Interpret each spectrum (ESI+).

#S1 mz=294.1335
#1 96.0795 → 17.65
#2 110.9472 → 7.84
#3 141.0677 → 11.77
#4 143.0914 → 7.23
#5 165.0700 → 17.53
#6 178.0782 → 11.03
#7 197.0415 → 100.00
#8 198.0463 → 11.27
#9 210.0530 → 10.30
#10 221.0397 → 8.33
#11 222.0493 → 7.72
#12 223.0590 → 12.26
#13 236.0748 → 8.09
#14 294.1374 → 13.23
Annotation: Peaks explained: 223.0590 C15H11S+, 197.0415 C13H9S+, 165.0700 C13H9+, 96.0795 C6H10N+. [M+H]+ of C19H19NS; best candidate, uncertain: pimethixene, CN1CCC(=C2c3ccccc3Sc3ccccc32)CC1. Likely class: Benzothiazepines. tR 3.6 min.
Candidates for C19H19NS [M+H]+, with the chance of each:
  pimethixene, CN1CCC(=C2c3ccccc3Sc3ccccc32)CC1, p=0.58
  1-methyl-3-(thioxanthen-9-ylidenemethyl)pyrrolidine, CN1CCC(C=C2c3ccccc3Sc3ccccc32)C1, p=0.05
  not listed, p=0.37

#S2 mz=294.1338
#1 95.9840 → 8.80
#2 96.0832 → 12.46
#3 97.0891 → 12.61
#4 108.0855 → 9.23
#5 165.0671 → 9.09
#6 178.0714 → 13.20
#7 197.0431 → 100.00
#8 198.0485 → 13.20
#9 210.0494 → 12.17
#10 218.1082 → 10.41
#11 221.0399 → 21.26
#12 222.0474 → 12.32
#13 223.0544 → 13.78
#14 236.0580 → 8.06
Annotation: Fragments: 221.0399 C15H9S+, 197.0431 C13H9S+. [M+H]+ of C19H19NS; best candidate, uncertain: pimethixene, CN1CCC(=C2c3ccccc3Sc3ccccc32)CC1. tR 3.7 min.
Candidates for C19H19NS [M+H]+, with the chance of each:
  pimethixene, CN1CCC(=C2c3ccccc3Sc3ccccc32)CC1, p=0.58
  1-methyl-3-(thioxanthen-9-ylidenemethyl)pyrrolidine, CN1CCC(C=C2c3ccccc3Sc3ccccc32)C1, p=0.05
  not listed, p=0.37

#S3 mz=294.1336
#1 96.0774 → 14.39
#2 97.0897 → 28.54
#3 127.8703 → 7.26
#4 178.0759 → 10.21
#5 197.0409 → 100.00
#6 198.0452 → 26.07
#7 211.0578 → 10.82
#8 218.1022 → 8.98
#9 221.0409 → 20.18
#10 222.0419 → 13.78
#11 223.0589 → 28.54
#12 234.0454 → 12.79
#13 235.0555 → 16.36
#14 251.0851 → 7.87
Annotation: Assigned ions: 235.0555 C16H11S+, 223.0589 C15H11S+, 221.0409 C15H9S+, 211.0578 C14H11S+, 197.0409 C13H9S+. [M+H]+ of C19H19NS; best candidate, uncertain: pimethixene, CN1CCC(=C2c3ccccc3Sc3ccccc32)CC1. Likely class: Benzothiazepines. tR 3.7 min.
Candidates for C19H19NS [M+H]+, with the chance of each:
  pimethixene, CN1CCC(=C2c3ccccc3Sc3ccccc32)CC1, p=0.58
  1-methyl-3-(thioxanthen-9-ylidenemethyl)pyrrolidine, CN1CCC(C=C2c3ccccc3Sc3ccccc32)C1, p=0.05
  not listed, p=0.37

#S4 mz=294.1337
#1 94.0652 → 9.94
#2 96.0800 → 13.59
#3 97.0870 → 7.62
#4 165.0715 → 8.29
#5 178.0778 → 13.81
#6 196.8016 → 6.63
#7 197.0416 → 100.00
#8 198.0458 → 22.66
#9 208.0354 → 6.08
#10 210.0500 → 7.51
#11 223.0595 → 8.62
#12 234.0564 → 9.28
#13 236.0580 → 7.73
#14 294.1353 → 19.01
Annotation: Peaks explained: 223.0595 C15H11S+, 197.0416 C13H9S+, 96.0800 C6H10N+, 94.0652 C6H8N+. [M+H]+ of C19H19NS; best candidate, uncertain: pimethixene, CN1CCC(=C2c3ccccc3Sc3ccccc32)CC1. Likely class: Benzothiazepines. tR 3.7 min.
Candidates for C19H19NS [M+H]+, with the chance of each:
  pimethixene, CN1CCC(=C2c3ccccc3Sc3ccccc32)CC1, p=0.58
  1-methyl-3-(thioxanthen-9-ylidenemethyl)pyrrolidine, CN1CCC(C=C2c3ccccc3Sc3ccccc32)C1, p=0.05
  not listed, p=0.37

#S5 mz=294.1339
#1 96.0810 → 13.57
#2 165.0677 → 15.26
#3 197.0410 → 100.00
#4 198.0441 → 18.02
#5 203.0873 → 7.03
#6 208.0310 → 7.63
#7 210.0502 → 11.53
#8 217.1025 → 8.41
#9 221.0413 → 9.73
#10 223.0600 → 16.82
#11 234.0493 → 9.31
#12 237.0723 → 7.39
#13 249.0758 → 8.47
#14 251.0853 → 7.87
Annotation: Main product ions: 197.0410 C13H9S+, 165.0677 C13H9+. Likely pimethixene, CN1CCC(=C2c3ccccc3Sc3ccccc32)CC1 (C19H19NS, [M+H]+). Likely class: Benzothiazepines. tR 3.8 min.
Candidates, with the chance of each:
  pimethixene, CN1CCC(=C2c3ccccc3Sc3ccccc32)CC1 as [M+H]+, p=0.81
  CN1CCC(=C2c3ccccc3C=Cc3sccc32)CC1 as [M+H]+, p=0.05
  9-(1-methylpiperidin-4-yl)thioxanthen-9-ol, CN1CCC(C2(O)c3ccccc3Sc3ccccc32)CC1 as [M+H-H2O]+, p=0.04
  not listed, p=0.10

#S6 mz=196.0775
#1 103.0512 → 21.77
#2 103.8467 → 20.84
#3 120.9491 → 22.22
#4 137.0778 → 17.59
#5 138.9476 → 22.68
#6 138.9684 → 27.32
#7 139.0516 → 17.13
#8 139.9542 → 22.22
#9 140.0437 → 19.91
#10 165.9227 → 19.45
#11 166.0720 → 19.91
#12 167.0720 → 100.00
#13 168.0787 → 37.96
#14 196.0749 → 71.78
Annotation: Tentative composition C13H10NO+. Much of the strong signal is not assigned to this ion. tR 4.0 min.

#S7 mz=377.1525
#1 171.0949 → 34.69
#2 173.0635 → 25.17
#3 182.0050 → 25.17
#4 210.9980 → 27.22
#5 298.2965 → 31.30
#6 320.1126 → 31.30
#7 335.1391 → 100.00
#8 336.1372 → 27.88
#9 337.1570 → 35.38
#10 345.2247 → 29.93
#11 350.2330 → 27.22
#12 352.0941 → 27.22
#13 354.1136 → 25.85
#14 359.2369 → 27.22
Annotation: Losses from the precursor: C2H2O to 335.1391. Likely CCc1cc2c(=O)c(-c3nc4ccccc4n3C)c(C)oc2cc1OC(C)=O (C22H20N2O4, [M+H]+). tR 4.1 min.

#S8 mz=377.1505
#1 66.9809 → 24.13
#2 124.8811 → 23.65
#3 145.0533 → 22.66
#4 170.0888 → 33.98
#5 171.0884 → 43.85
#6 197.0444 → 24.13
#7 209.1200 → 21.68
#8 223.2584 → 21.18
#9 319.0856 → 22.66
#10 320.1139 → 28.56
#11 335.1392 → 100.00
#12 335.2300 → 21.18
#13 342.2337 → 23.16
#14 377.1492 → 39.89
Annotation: Losses from the precursor: C2H2O to 335.1392. [M+H]+ of C22H20N2O4; best candidate, uncertain: CCc1cc2c(=O)c(-c3nc4ccccc4n3C)c(C)oc2cc1OC(C)=O. tR 4.1 min.
Candidates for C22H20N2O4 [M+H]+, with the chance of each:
  CCc1cc2c(=O)c(-c3nc4ccccc4n3C)c(C)oc2cc1OC(C)=O, p=0.60
  not listed, p=0.40

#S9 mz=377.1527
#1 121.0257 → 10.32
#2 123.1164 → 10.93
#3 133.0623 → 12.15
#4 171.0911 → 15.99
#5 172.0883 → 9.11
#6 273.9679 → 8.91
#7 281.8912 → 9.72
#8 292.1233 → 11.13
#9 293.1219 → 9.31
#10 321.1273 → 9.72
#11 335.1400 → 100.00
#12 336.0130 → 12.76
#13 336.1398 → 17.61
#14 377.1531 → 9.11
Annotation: Losses from the precursor: C2H2O to 335.1400. Assigned ions: 335.1400 C20H19N2O3+, 171.0911 C11H11N2+, 121.0257 C2H5N2O4+. Likely CCc1cc2c(=O)c(-c3nc4ccccc4n3C)c(C)oc2cc1OC(C)=O (C22H20N2O4, [M+H]+). tR 4.1 min.
Candidates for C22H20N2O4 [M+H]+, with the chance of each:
  CCc1cc2c(=O)c(-c3nc4ccccc4n3C)c(C)oc2cc1OC(C)=O, p=0.83
  not listed, p=0.17

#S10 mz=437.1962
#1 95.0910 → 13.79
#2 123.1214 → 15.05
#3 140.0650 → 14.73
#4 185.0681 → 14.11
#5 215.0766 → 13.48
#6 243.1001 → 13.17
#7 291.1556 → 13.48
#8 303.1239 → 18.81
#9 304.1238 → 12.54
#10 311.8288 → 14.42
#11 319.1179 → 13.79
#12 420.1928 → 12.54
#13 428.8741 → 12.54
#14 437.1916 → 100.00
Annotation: Tentative composition C24H30NaO6+. Another ion of the same compound would help confirm this. tR 5.2 min.

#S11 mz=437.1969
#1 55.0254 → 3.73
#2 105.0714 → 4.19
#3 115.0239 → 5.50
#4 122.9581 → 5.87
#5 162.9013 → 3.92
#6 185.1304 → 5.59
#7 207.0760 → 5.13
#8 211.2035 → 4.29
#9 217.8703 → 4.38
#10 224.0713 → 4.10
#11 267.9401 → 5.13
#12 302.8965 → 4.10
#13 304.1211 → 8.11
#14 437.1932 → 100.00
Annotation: Tentative composition C24H30NaO6+. Another ion of the same compound would help confirm this. tR 5.2 min.

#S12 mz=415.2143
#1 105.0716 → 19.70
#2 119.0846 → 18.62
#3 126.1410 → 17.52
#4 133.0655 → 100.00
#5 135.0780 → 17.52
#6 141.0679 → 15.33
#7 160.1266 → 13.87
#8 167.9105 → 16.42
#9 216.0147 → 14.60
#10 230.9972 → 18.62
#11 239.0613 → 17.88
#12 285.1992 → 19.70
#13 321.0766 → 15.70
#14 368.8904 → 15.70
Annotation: Tentative composition C24H31O6+. This scan alone may not settle the call. Much of the strong signal is not assigned to this ion. tR 5.5 min.

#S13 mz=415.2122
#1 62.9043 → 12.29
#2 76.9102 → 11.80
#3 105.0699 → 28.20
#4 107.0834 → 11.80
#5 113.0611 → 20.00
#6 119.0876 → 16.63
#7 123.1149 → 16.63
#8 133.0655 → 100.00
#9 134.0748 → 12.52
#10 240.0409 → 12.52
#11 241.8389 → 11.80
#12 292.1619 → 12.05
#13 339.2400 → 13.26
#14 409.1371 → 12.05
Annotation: Peaks explained: 133.0655 C9H9O+, 105.0699 C8H9+. Tentative composition C24H31O6+. tR 5.6 min.

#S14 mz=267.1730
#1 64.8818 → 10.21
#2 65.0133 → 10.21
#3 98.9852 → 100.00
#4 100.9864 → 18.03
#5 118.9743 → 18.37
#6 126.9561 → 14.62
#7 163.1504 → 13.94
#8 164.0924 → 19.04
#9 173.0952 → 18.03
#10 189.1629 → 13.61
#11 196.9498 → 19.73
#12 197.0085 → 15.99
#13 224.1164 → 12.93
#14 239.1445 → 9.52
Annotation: Tentative composition C12H28O4P+. This scan alone may not settle the call. tR 5.7 min.

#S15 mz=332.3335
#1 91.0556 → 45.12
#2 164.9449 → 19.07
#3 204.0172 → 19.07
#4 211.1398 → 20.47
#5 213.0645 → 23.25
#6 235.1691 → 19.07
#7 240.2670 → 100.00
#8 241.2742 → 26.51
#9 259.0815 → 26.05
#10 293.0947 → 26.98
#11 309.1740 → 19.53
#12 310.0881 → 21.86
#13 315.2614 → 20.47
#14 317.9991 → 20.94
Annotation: Fragments: 240.2670 C16H34N+, 91.0556 C7H7+. Tentatively Benzyl-dimethyl-tetradecylammonium, CCCCCCCCCCCCCC[N+](C)(C)Cc1ccccc1 or a related isomer (C23H42N, [M]+). Much of the strong signal is not assigned to this ion. tR 5.9 min.

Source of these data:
MS platform: maXis
Study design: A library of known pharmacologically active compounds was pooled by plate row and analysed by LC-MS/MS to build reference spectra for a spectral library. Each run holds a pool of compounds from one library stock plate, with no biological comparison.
Dose: 10 µM
Extract: methanol
Run type: standard
Study: NIH Pharmacologically Active Library
